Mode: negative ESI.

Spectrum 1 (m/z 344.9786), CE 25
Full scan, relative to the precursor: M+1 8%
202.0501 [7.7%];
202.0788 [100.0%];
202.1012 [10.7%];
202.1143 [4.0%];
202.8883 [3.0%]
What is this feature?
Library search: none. Formula candidates: C16H11BrClN2- 0.13. RT = 6.4 min

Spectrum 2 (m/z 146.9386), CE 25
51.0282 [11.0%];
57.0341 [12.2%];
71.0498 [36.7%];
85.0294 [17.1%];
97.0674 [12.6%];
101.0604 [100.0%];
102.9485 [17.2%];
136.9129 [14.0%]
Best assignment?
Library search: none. No formula scored well. The spectrum may be mixed. RT = 6.6 min

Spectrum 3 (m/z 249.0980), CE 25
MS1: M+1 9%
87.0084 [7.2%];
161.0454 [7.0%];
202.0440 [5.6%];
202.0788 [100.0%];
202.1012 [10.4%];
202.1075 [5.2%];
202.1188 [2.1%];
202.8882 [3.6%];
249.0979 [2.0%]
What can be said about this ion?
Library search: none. No formula scored well. RT = 10.0 min

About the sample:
Sample origin: Homo sapiens
Instrument: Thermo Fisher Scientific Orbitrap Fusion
Preparation in this study: Milk and stool extracted with ice-cold methanol (stool in methanol:water 1:1, bead-beaten), diluted 1:10; reversed-phase Luna C18 LC, Orbitrap Fusion, positive and negative mode, 120,000 resolution.
Sample: clinical group: maternal vitamin D sufficient (25-D >45 ng/mL); material: infant stool; extract: methanol; vitamin d status: High; chromatography: Reversed phase; Phenomenex Luna C18 (100 mm x 1 mm, 3-micron, 100 angstrom Pore)
Data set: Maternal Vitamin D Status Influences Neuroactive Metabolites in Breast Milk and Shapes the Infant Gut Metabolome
